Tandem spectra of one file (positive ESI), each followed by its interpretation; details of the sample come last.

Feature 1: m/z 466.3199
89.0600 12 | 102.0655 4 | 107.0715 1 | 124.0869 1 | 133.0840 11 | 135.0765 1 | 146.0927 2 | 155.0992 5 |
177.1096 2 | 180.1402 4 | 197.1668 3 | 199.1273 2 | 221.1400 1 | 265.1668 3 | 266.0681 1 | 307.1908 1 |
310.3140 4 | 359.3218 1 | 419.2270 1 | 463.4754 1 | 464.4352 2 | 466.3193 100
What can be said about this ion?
Fragments with one fitting formula: 124.0869 C6H10N3+, 102.0655 C3H8N3O+, 89.0600 C4H9O2+. Commonly read as 89.0600 (polyethylene glycol unit), though other structures fit. Formula: undetermined. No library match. Retention time: 8.1 min.

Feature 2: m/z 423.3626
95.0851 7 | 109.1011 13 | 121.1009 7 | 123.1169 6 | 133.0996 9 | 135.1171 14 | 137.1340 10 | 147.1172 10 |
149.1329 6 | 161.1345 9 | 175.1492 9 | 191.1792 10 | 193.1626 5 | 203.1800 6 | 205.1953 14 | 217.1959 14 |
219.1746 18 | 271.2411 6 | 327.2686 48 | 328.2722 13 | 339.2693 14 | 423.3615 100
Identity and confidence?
Likely formula C30H46O ([M+H]+, ion C30H47O+). Estimated probability 0.84. Retention time: 8.2 min.
Peak assignments: 95.0851 C7H11+; 109.1011 C8H13+; 121.1009 C9H13+; 123.1169 C9H15+; 135.1171 C10H15+; 147.1172 C11H15+; 149.1329 C11H17+; 191.1792 C14H23+; 203.1800 C15H23+; 205.1953 C15H25+; 219.1746 C15H23O+; 271.2411 C20H31+ loss of C10H16O; 327.2686 C23H35O+ loss of C7H12; 423.3615 precursor

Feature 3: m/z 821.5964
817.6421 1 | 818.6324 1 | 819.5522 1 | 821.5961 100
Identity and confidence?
Ion formula probably C42H86NaO13+. Another ion of the same compound would help confirm this. Retention time: 8.2 min.
